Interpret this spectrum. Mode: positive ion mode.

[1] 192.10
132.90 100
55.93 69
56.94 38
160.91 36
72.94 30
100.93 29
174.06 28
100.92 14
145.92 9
Likely inorganic or metal-containing ion. This scan alone may not settle the call. Estimated probability 0.78. RT = 108 s

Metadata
Mass spectrometer: ABI Sciex 5600 TripleTOF
Preparation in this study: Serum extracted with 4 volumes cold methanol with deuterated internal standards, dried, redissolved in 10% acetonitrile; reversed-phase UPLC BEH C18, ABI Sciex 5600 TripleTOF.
Study design: Mouse serum tryptophan metabolites were measured to test whether their levels depend on AHR and CYP1A1 expression. Serum from wild type, Ahr heterozygous and Ahr knockout mice on chow was compared, and wild type mice with or without PCB126 exposure were also compared.
Sample: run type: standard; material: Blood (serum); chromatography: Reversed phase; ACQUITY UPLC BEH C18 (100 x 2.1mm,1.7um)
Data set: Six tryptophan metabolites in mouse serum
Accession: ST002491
